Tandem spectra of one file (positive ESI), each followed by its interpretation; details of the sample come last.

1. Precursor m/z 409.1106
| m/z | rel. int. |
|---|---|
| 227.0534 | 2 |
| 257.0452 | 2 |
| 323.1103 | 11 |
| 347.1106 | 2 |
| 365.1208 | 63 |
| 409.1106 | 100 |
[M+Na]+ of C17H22O10; a weak lead is O=C(O)CC(=O)OCC1OC(OCCc2ccc(O)cc2)C(O)C(O)C1O or something close to it. (p = 0.52). Observed at 4.8 min.
Peak assignments: 323.1103 C14H20NaO7+ (loss of C3H2O3) | 365.1208 C16H22NaO8+ (loss of CO2) | 409.1106 C17H22NaO10+ (precursor)
Structure candidates for C17H22O10 [M+Na]+, most likely first: 26% O=C(O)CC(=O)OCC1OC(OCCc2ccc(O)cc2)C(O)C(O)C1O | 5% O=C(O)CC(=O)OCC1OC(Oc2ccc(CCO)cc2)C(O)C(O)C1O (in silico) | 69% none of these

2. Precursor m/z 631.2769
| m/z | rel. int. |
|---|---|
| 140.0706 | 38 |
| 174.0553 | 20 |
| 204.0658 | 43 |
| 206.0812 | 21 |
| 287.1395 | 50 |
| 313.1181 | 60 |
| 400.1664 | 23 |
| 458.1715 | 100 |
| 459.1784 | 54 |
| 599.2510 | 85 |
[M+H]+ of C34H38N4O8; a weak lead is C=CC1=C(C)C(=Cc2[nH]c(C3c4[nH]c(CC5NC(=O)C(C)=C5CCO)c(C)c4C(=O)C3C(=O)OC)c(CCC(=O)O)c2C)NC1=O or something close to it. (p = 0.52). Observed at 5.6 min.
Peak assignments: 140.0706 C7H10NO2+ | 174.0553 C10H8NO2+ | 204.0658 C11H10NO3+ | 206.0812 C11H12NO3+ | 287.1395 C16H19N2O3+ | 313.1181 C17H17N2O4+ | 400.1664 C24H22N3O3+ | 458.1715 C26H24N3O5+ (loss of C8H15NO3) | 459.1784 C23H27N2O8+ (loss of C11H12N2) | 599.2510 C33H35N4O7+ (loss of CH4O)
Structure candidates for C34H38N4O8 [M+H]+, most likely first: 43% C=CC1=C(C)C(=Cc2[nH]c(C3c4[nH]c(CC5NC(=O)C(C)=C5CCO)c(C)c4C(=O)C3C(=O)OC)c(CCC(=O)O)c2C)NC1=O | 4% C=CC1=C(C)C(c2[nH]c(C3c4[nH]c(Cc5[nH]c(C=O)c(C)c5CCO)c(C)c4C(=O)C3C(=O)OC)c(CCC(=O)O)c2C)NC1=O | 53% none of these

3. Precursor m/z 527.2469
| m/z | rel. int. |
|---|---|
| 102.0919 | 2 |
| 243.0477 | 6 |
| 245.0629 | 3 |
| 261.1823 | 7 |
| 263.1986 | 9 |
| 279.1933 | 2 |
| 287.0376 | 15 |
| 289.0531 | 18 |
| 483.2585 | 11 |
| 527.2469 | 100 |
C24H40NaO11+; most likely C24H40O11 as [M+Na]+. No structure assigned. (p = 0.87). Observed at 5.2 min.
Peak assignments: 243.0477 C8H12NaO7+ | 245.0629 C8H14NaO7+ | 261.1823 C15H26NaO2+ | 263.1986 C15H28NaO2+ | 279.1933 C15H28NaO3+ | 287.0376 C9H12NaO9+ | 289.0531 C9H14NaO9+ | 483.2585 C23H40NaO9+ (loss of CO2) | 527.2469 C24H40NaO11+ (precursor)

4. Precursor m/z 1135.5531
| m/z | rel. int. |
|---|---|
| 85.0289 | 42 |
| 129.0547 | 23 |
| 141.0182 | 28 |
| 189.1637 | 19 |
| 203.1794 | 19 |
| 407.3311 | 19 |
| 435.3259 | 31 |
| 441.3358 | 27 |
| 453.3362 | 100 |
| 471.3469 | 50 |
[M+H]+ of C54H86O25; a weak lead is CC1OC(OC2C(O)C(CO)OC(OC3C(O)C(OC4C(O)CC5(C)C(CCC6(C)C5CC=C5C7CC(C)(C)CCC7(C(=O)OC7OC(CO)C(O)C(O)C7O)CCC56C)C4(C)CO)OC(C(=O)O)C3O)C2O)C(O)C(O)C1O or something close to it. (p = 0.52). Observed at 5.1 min.
Peak assignments: 85.0289 C4H5O2+ | 129.0547 C6H9O3+ | 141.0182 C6H5O4+ | 189.1637 C14H21+ | 203.1794 C15H23+ | 407.3311 C29H43O+ | 435.3259 C30H43O2+ | 441.3358 C29H45O3+ | 453.3362 C30H45O3+ | 471.3469 C30H47O4+

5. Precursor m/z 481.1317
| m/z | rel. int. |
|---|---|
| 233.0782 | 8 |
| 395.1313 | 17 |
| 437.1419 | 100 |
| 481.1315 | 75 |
Best ion formula, uncertain: C20H26NaO12+. (p = 0.83). Observed at 5.1 min.
Peak assignments: 233.0782 C11H14NaO4+ | 395.1313 C17H24NaO9+ (loss of C3H2O3) | 437.1419 C19H26NaO10+ (loss of CO2) | 481.1315 C20H26NaO12+ (precursor)

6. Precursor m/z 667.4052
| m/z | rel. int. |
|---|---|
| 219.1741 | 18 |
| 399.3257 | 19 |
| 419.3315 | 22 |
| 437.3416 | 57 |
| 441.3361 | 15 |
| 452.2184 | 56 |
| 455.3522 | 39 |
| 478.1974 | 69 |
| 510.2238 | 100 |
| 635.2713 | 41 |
Best ion formula, uncertain: C36H59O11+. Much of the strong signal is not assigned to this ion. Observed at 5.0 min.

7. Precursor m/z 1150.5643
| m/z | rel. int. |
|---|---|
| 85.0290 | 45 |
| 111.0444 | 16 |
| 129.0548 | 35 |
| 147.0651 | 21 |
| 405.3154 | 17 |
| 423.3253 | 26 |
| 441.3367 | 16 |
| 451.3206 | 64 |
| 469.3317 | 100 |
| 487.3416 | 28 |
C54H88NO25+; most likely C54H84O25 as [M+NH4]+. No structure assigned. (p = 0.83). Observed at 5.2 min.
Peak assignments: 85.0290 C4H5O2+ | 111.0444 C6H7O2+ | 129.0548 C6H9O3+ | 147.0651 C6H11O4+ | 405.3154 C29H41O+ | 423.3253 C29H43O2+ | 441.3367 C29H45O3+ | 451.3206 C30H43O3+ | 469.3317 C30H45O4+ | 487.3416 C30H47O5+

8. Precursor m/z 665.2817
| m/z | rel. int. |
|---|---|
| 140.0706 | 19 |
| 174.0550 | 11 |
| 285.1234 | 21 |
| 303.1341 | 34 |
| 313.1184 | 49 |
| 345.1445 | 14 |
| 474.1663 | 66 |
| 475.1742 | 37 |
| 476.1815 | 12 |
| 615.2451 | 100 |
Best ion formula, uncertain: C34H41N4O10+. (p = 0.56). Observed at 4.9 min.
Peak assignments: 140.0706 C7H10NO2+ | 174.0550 C10H8NO2+ | 285.1234 C16H17N2O3+ | 303.1341 C16H19N2O4+ | 313.1184 C17H17N2O4+ | 345.1445 C18H21N2O5+ | 474.1663 C26H24N3O6+ (loss of C8H17NO4) | 476.1815 C26H26N3O6+ (loss of C8H15NO4) | 615.2451 C33H35N4O8+ (loss of CH6O2)

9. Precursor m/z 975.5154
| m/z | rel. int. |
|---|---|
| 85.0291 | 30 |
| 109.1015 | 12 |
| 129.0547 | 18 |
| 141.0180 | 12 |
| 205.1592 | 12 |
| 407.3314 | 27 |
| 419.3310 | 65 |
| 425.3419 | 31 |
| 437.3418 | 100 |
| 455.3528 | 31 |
[M+H]+ of C48H78O20; a weak lead is CC1OC(OC2C(OC3C(OC4CCC5(C)C(CCC6(C)C5CC=C5C7CC(C)(CO)C(O)C(O)C7(C)CCC56C)C4(C)CO)OC(C(=O)O)C(O)C3O)OC(CO)C(O)C2O)C(O)C(O)C1O or something close to it. Class: Prenol lipids. (p = 0.51). Observed at 5.3 min.
Peak assignments: 85.0291 C4H5O2+ | 109.1015 C8H13+ | 129.0547 C6H9O3+ | 141.0180 C6H5O4+ | 205.1592 C14H21O+ | 407.3314 C29H43O+ | 419.3310 C30H43O+ | 425.3419 C29H45O2+ | 437.3418 C30H45O2+ | 455.3528 C30H47O3+

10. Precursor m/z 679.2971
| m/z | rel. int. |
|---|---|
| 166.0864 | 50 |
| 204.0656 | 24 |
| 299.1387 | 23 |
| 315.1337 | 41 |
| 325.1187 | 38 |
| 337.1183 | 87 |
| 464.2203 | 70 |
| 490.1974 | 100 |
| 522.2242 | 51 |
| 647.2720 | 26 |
[M+H]+ of C35H42N4O10; best candidate, uncertain: Hv-NCC-1, COC(=O)C1C(=O)c2c([nH]c(Cc3[nH]c(C=O)c(C)c3CCO)c2C)C1c1[nH]c(CC2NC(=O)C(C(O)CO)=C2C)c(C)c1CCC(=O)O. Class: Tetrapyrroles and derivatives. (p = 0.66). Observed at 5.1 min.
Peak assignments: 166.0864 C9H12NO2+ | 204.0656 C11H10NO3+ | 299.1387 C17H19N2O3+ | 315.1337 C17H19N2O4+ | 325.1187 C18H17N2O4+ | 337.1183 C19H17N2O4+ | 490.1974 C27H28N3O6+ (loss of C8H15NO4) | 522.2242 C28H32N3O7+ (loss of C7H11NO3) | 647.2720 C34H39N4O9+ (loss of CH4O)
Structure candidates for C35H42N4O10 [M+H]+, most likely first: 66% Hv-NCC-1, COC(=O)C1C(=O)c2c([nH]c(Cc3[nH]c(C=O)c(C)c3CCO)c2C)C1c1[nH]c(CC2NC(=O)C(C(O)CO)=C2C)c(C)c1CCC(=O)O | 34% none of these

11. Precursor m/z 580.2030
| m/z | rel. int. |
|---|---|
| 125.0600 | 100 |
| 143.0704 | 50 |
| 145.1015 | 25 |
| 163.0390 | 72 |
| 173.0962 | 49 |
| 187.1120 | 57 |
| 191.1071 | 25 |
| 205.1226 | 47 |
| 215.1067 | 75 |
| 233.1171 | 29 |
Best ion formula, uncertain: C27H34NO13+. (p = 0.51). Observed at 5.5 min.
Peak assignments: 125.0600 C7H9O2+ | 143.0704 C7H11O3+ | 145.1015 C11H13+ | 163.0390 C9H7O3+ | 173.0962 C12H13O+ | 187.1120 C13H15O+ | 191.1071 C12H15O2+ | 205.1226 C13H17O2+ | 215.1067 C14H15O2+ | 233.1171 C14H17O3+

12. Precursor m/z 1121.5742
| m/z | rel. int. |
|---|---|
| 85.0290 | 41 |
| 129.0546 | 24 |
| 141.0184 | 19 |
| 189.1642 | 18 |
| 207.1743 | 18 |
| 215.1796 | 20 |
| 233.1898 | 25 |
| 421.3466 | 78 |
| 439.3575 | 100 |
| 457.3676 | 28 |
[M+H]+ of C54H88O24; a weak lead is CC1OC(OC2C(OC3C(OC4CCC5(C)C(CCC6(C)C5CC=C5C7CC(C)(C)C(O)C(OC8OC(CO)C(O)C(O)C8O)C7(C)CCC56C)C4(C)CO)OC(C(=O)O)C(O)C3O)OC(CO)C(O)C2O)C(O)C(O)C1O or something close to it. Class: Prenol lipids. (p = 0.52). Observed at 5.1 min.
Peak assignments: 85.0290 C4H5O2+ | 129.0546 C6H9O3+ | 141.0184 C6H5O4+ | 189.1642 C14H21+ | 207.1743 C14H23O+ | 215.1796 C16H23+ | 233.1898 C16H25O+ | 421.3466 C30H45O+ | 439.3575 C30H47O2+ | 457.3676 C30H49O3+

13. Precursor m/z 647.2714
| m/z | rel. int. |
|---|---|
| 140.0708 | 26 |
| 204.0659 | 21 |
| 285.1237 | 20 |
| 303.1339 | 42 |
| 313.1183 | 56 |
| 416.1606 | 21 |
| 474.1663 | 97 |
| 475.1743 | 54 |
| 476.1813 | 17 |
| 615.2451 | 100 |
C34H39N4O9+; most likely C34H38N4O9 as [M+H]+. No structure assigned. Class: Tetrapyrroles and derivatives. (p = 0.78). Observed at 4.9 min.
Peak assignments: 140.0708 C7H10NO2+ | 204.0659 C11H10NO3+ | 285.1237 C16H17N2O3+ | 303.1339 C16H19N2O4+ | 313.1183 C17H17N2O4+ | 416.1606 C24H22N3O4+ | 474.1663 C26H24N3O6+ (loss of C8H15NO3) | 476.1813 C26H26N3O6+ (loss of C8H13NO3) | 615.2451 C33H35N4O8+ (loss of CH4O)
Structure candidates for C34H38N4O9 [M+H]+, most likely first: 15% COC(=O)C1C(=O)c2c([nH]c(Cc3[nH]c(C=O)c(C)c3CCO)c2C)C1c1[nH]c(C=C2NC(=O)C(CO)=C2C)c(C)c1CCC(=O)O (in silico) | 85% none of these

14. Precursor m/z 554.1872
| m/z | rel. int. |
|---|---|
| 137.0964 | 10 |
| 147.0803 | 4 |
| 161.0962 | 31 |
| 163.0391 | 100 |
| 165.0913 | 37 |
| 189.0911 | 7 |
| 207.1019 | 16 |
C25H32NO13+; most likely C25H28O13 as [M+NH4]+. No structure assigned. Class: Tannins. This scan alone may not settle the call. (p = 0.87). Observed at 5.2 min.
Peak assignments: 137.0964 C9H13O+ | 147.0803 C10H11O+ | 161.0962 C11H13O+ | 163.0391 C9H7O3+ | 165.0913 C10H13O2+ | 189.0911 C12H13O2+ | 207.1019 C12H15O3+

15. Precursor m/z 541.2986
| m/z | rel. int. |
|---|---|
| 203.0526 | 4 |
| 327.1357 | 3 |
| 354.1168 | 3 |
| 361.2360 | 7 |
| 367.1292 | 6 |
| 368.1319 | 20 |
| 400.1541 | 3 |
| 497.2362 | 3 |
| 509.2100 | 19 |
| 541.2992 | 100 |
Best ion formula, uncertain: C26H46NaO10+. This scan alone may not settle the call. Observed at 4.9 min.

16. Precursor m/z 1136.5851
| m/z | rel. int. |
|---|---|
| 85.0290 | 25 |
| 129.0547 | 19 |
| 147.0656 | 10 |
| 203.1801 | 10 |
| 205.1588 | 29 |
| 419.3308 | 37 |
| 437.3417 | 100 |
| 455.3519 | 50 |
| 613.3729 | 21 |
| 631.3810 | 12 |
C54H90NO24+; most likely C54H86O24 as [M+NH4]+. No structure assigned. Class: Prenol lipids. (p = 0.99). Observed at 4.9 min.
Peak assignments: 85.0290 C4H5O2+ | 129.0547 C6H9O3+ | 147.0656 C6H11O4+ | 203.1801 C15H23+ | 205.1588 C14H21O+ | 419.3308 C30H43O+ | 437.3417 C30H45O2+ | 455.3519 C30H47O3+
Structure candidates for C54H86O24 [M+NH4]+, most likely first: 10% CC1OC(OC2C(OC3C(OC4CCC5(C)C(CCC6(C)C5CC=C5C7CC(C)(COC8OC(CO)C(O)C(O)C8O)CC(=O)C7(C)CCC56C)C4(C)CO)OC(C(=O)O)C(O)C3O)OC(CO)C(O)C2O)C(O)C(O)C1O | 90% none of these

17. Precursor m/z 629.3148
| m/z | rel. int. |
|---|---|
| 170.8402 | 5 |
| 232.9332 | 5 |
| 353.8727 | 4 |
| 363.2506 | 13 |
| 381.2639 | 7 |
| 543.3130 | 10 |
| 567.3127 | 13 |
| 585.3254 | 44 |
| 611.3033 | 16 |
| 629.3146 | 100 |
Composition C31H49O13+; not identified further. This scan alone may not settle the call. Observed at 4.9 min.

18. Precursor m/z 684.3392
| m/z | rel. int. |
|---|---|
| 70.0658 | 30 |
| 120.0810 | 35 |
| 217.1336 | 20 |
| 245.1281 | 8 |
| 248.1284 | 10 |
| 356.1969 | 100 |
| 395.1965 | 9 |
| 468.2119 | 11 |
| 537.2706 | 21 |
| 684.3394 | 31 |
C38H46N5O7+; most likely C38H45N5O7 as [M+H]+. No structure assigned. (p = 0.87). Observed at 5.2 min.
Peak assignments: 70.0658 C4H8N+ | 120.0810 C8H10N+ | 217.1336 C13H17N2O+ | 245.1281 C14H17N2O2+ | 248.1284 C14H18NO3+ | 356.1969 C20H26N3O3+ | 395.1965 C23H27N2O4+ | 468.2119 C25H30N3O6+ | 537.2706 C29H37N4O6+ (loss of C9H9NO) | 684.3394 C38H46N5O7+ (precursor)

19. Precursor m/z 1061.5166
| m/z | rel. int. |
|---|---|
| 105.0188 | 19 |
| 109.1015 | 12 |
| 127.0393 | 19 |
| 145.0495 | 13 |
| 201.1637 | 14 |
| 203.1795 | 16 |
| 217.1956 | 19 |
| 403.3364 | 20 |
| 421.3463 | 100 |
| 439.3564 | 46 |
C51H81O23+; most likely C51H80O23 as [M+H]+. No structure assigned. (p = 0.87). Observed at 5.4 min.
Peak assignments: 105.0188 C3H5O4+ | 109.1015 C8H13+ | 127.0393 C6H7O3+ | 145.0495 C6H9O4+ | 201.1637 C15H21+ | 203.1795 C15H23+ | 217.1956 C16H25+ | 403.3364 C30H43+ | 421.3463 C30H45O+ | 439.3564 C30H47O2+

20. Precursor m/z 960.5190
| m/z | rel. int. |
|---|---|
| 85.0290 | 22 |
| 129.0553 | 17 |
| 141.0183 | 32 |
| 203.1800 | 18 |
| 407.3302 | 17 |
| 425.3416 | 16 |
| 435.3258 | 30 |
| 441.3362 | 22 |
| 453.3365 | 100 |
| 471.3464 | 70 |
C47H78NO19+; most likely C47H74O19 as [M+NH4]+. No structure assigned. This scan alone may not settle the call. (p = 0.83). Observed at 5.6 min.
Peak assignments: 85.0290 C4H5O2+ | 129.0553 C6H9O3+ | 141.0183 C6H5O4+ | 203.1800 C15H23+ | 407.3302 C29H43O+ | 425.3416 C29H45O2+ | 435.3258 C30H43O2+ | 441.3362 C29H45O3+ | 453.3365 C30H45O3+ | 471.3464 C30H47O4+

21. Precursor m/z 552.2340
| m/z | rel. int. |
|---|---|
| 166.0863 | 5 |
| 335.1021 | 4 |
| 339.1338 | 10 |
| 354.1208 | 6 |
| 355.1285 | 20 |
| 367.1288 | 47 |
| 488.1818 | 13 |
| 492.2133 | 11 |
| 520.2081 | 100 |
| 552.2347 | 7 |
C29H34N3O8+; most likely C29H33N3O8 as [M+H]+. No structure assigned. Class: Tetrapyrroles and derivatives. (p = 0.74). Observed at 5.1 min.
Peak assignments: 166.0863 C9H12NO2+ | 335.1021 C19H15N2O4+ | 339.1338 C19H19N2O4+ | 355.1285 C19H19N2O5+ (loss of C10H15NO3) | 367.1288 C20H19N2O5+ (loss of C9H15NO3) | 488.1818 C27H26N3O6+ (loss of C2H8O2) | 492.2133 C27H30N3O6+ (loss of C2H4O2) | 520.2081 C28H30N3O7+ (loss of CH4O) | 552.2347 C29H34N3O8+ (precursor)

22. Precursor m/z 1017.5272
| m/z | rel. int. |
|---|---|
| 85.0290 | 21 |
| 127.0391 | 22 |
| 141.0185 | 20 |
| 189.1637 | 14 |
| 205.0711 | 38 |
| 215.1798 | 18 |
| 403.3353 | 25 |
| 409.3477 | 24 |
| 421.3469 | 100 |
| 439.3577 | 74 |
C50H81O21+; most likely C50H80O21 as [M+H]+. No structure assigned. (p = 0.85). Observed at 4.9 min.
Peak assignments: 85.0290 C4H5O2+ | 127.0391 C6H7O3+ | 141.0185 C6H5O4+ | 189.1637 C14H21+ | 205.0711 C8H13O6+ | 215.1798 C16H23+ | 403.3353 C30H43+ | 409.3477 C29H45O+ | 421.3469 C30H45O+ | 439.3577 C30H47O2+

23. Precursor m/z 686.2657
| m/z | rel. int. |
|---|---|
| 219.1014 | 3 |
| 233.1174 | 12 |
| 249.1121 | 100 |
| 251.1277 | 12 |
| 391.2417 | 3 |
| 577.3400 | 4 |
C31H44NO16+; most likely C31H40O16 as [M+NH4]+. No structure assigned. (p = 0.85). Observed at 4.8 min.
Peak assignments: 233.1174 C14H17O3+ | 249.1121 C14H17O4+ | 251.1277 C14H19O4+

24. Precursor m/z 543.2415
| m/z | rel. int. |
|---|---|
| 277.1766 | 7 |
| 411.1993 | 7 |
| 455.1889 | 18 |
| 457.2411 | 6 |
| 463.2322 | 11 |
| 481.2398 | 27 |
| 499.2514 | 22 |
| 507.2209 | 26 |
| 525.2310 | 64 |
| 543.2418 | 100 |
C24H40NaO12+; most likely C24H40O12 as [M+Na]+. No structure assigned. (p = 0.89). Observed at 5.0 min.
Peak assignments: 411.1993 C19H32NaO8+ (loss of C5H8O4) | 455.1889 C20H32NaO10+ (loss of C4H8O2) | 457.2411 C21H38NaO9+ (loss of C3H2O3) | 463.2322 C23H36NaO8+ (loss of CH4O4) | 481.2398 C23H38NaO9+ (loss of CH2O3) | 499.2514 C23H40NaO10+ (loss of CO2) | 525.2310 C24H38NaO11+ (loss of H2O) | 543.2418 C24H40NaO12+ (precursor)

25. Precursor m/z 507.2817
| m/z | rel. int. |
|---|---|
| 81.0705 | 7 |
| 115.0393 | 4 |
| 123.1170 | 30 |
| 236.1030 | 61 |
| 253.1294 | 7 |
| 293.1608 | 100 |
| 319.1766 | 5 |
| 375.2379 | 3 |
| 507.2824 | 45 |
Small ions: 123.1170 C9H15+, 81.0705 C6H9+. Candidate ion formulas, none certain: C25H39N4O7+ (score 0.33, explains 91%). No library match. Observed at 5.4 min.

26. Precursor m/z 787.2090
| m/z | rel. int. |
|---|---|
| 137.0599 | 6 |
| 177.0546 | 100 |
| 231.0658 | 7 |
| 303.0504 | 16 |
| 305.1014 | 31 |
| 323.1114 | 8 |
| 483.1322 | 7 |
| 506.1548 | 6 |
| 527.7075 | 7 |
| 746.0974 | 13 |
[M+H]+ of C37H38O19; a weak lead is COc1cc(C=CC(=O)OC2C(Oc3c(-c4ccc(O)c(O)c4)oc4cc(O)cc(O)c4c3=O)OC(COC3OC(C)C(O)C(O)C3O)C(O)C2O)ccc1O or something close to it. Class: Flavonoids. (p = 0.52). Observed at 5.4 min.
Peak assignments: 137.0599 C8H9O2+ | 177.0546 C10H9O3+ | 231.0658 C13H11O4+ | 303.0504 C15H11O7+ | 305.1014 C16H17O6+
Structure candidates for C37H38O19 [M+H]+, most likely first: 10% COc1cc(C=CC(=O)OC2C(OCC3OC(Oc4c(-c5ccc(O)c(O)c5)oc5cc(O)cc(O)c5c4=O)C(O)C(O)C3O)OC(C)C(O)C2O)ccc1O (in silico) | 9% COc1cc(C=CC(=O)OC2C(Oc3c(-c4ccc(O)c(O)c4)oc4cc(O)cc(O)c4c3=O)OC(COC3OC(C)C(O)C(O)C3O)C(O)C2O)ccc1O | 81% none of these

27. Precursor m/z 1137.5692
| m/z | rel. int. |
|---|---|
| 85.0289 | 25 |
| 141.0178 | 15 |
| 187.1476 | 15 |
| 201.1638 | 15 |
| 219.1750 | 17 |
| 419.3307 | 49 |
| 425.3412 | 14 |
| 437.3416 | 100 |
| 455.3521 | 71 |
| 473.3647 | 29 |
[M+H]+ of C54H88O25; a weak lead is CC1OC(OC2C(O)C(CO)OC(OC3C(C(=O)O)OC(OC4CCC5(C)C(CCC6(C)C5CC=C5C7CC(C)(C)C(O)C(O)C7(CO)C(O)CC56C)C4(C)C)C(OC4OC(CO)C(O)C(O)C4O)C3O)C2O)C(O)C(O)C1O or something close to it. Class: Prenol lipids. (p = 0.51). Observed at 5.0 min.
Peak assignments: 85.0289 C4H5O2+ | 141.0178 C6H5O4+ | 187.1476 C14H19+ | 201.1638 C15H21+ | 219.1750 C15H23O+ | 419.3307 C30H43O+ | 425.3412 C29H45O2+ | 437.3416 C30H45O2+ | 455.3521 C30H47O3+ | 473.3647 C30H49O4+

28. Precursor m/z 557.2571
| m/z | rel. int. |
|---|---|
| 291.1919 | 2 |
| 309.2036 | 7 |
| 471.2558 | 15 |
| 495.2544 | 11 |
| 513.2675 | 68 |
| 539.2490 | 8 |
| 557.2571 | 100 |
C25H42NaO12+; most likely C25H42O12 as [M+Na]+. No structure assigned. (p = 0.87). Observed at 5.1 min.
Peak assignments: 309.2036 C16H30NaO4+ | 471.2558 C22H40NaO9+ (loss of C3H2O3) | 513.2675 C24H42NaO10+ (loss of CO2) | 539.2490 C25H40NaO11+ (loss of H2O) | 557.2571 C25H42NaO12+ (precursor)

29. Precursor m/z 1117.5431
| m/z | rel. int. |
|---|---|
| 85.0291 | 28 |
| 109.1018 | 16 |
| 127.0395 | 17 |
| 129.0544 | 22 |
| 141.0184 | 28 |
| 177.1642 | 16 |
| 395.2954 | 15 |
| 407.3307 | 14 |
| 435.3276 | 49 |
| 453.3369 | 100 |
[M+H]+ of C54H84O24; a weak lead is CC1OC(OC2C(OC3C(OC4CCC5(C)C(CCC6(C)C5CC=C5C7CC8(C)CC(OC8=O)C7(C)CCC56C)C4(C)CO)OC(C(=O)O)C(O)C3O)OC(CO)C(O)C2OC2OC(CO)C(O)C(O)C2O)C(O)C(O)C1O or something close to it. (p = 0.51). Observed at 5.4 min.
Peak assignments: 85.0291 C4H5O2+ | 109.1018 C8H13+ | 127.0395 C6H7O3+ | 129.0544 C6H9O3+ | 141.0184 C6H5O4+ | 177.1642 C13H21+ | 395.2954 C27H39O2+ | 407.3307 C29H43O+ | 435.3276 C30H43O2+ | 453.3369 C30H45O3+

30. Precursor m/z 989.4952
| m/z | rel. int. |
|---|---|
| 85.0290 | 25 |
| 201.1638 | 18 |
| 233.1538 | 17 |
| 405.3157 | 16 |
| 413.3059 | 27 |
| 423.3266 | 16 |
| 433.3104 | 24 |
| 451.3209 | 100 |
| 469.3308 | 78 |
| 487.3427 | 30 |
[M+H]+ of C48H76O21; a weak lead is CC1(C)CCC2(C(=O)OC3OC(CO)C(O)C(O)C3O)CCC3(C)C(=CCC4C5(C)CC(O)C(OC6OC(CO)C(O)C(OC7OC(C(=O)O)C(O)C(O)C7O)C6O)C(C)(CO)C5CCC43C)C2C1 or something close to it. Class: Prenol lipids. (p = 0.52). Observed at 5.5 min.
Peak assignments: 85.0290 C4H5O2+ | 201.1638 C15H21+ | 233.1538 C15H21O2+ | 405.3157 C29H41O+ | 413.3059 C27H41O3+ | 423.3266 C29H43O2+ | 433.3104 C30H41O2+ | 451.3209 C30H43O3+ | 469.3308 C30H45O4+ | 487.3427 C30H47O5+

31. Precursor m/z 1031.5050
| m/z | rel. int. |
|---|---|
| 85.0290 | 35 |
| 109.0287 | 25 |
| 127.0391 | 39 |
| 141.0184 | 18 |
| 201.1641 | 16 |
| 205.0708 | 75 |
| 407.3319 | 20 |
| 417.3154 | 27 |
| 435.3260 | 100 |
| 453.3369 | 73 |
C50H79O22+; most likely C50H78O22 as [M+H]+. No structure assigned. (p = 0.87). Observed at 5.1 min.
Peak assignments: 85.0290 C4H5O2+ | 109.0287 C6H5O2+ | 127.0391 C6H7O3+ | 141.0184 C6H5O4+ | 201.1641 C15H21+ | 205.0708 C8H13O6+ | 407.3319 C29H43O+ | 417.3154 C30H41O+ | 435.3260 C30H43O2+ | 453.3369 C30H45O3+

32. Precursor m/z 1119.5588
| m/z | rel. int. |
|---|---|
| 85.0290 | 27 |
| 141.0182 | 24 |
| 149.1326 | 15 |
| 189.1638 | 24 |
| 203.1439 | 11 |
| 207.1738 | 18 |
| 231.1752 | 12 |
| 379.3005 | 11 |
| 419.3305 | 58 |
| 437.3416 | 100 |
[M+H]+ of C54H86O24; a weak lead is Lablaboside B, CC1OC(OC2C(OC3C(OC4CCC5(C)C(CCC6(C)C5CC=C5C7CC(C)(C)CCC7(C(=O)OC7OC(CO)C(O)C(O)C7O)CCC56C)C4(C)CO)OC(C(=O)O)C(O)C3O)OC(CO)C(O)C2O)C(O)C(O)C1O or something close to it. Class: Prenol lipids. (p = 0.52). Observed at 4.9 min.
Peak assignments: 85.0290 C4H5O2+ | 141.0182 C6H5O4+ | 149.1326 C11H17+ | 189.1638 C14H21+ | 203.1439 C14H19O+ | 207.1738 C14H23O+ | 231.1752 C16H23O+ | 379.3005 C27H39O+ | 419.3305 C30H43O+ | 437.3416 C30H45O2+

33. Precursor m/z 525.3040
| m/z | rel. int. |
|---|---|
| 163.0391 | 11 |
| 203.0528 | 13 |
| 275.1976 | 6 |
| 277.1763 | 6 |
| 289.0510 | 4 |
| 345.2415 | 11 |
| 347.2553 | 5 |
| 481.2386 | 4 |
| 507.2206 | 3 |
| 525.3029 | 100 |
C26H46NaO9+; most likely C26H46O9 as [M+Na]+. No structure assigned. Class: Prenol lipids. This scan alone may not settle the call. (p = 0.92). Observed at 5.6 min.
Peak assignments: 163.0391 C9H7O3+ | 203.0528 C6H12NaO6+ | 275.1976 C16H28NaO2+ | 345.2415 C20H34NaO3+ (loss of C6H12O6) | 347.2553 C20H36NaO3+ (loss of C6H10O6) | 525.3029 C26H46NaO9+ (precursor)

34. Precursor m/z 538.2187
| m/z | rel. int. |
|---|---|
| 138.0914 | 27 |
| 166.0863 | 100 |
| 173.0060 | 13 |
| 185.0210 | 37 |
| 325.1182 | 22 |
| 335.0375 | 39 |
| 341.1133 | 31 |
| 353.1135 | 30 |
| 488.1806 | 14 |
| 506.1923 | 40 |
C28H32N3O8+; most likely C28H31N3O8 as [M+H]+. No structure assigned. (p = 0.80). Observed at 4.8 min.
Peak assignments: 138.0914 C8H12NO+ | 166.0863 C9H12NO2+ | 173.0060 C4H3N3O5+• | 325.1182 C18H17N2O4+ | 341.1133 C18H17N2O5+ (loss of C10H15NO3) | 353.1135 C19H17N2O5+ (loss of C9H15NO3) | 488.1806 C27H26N3O6+ (loss of CH6O2) | 506.1923 C27H28N3O7+ (loss of CH4O)

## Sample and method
Study organism: Viridiplantae
MS platform: Orbitrap Fusion
Run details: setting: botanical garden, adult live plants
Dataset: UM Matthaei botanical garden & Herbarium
Keywords: Plant peptides
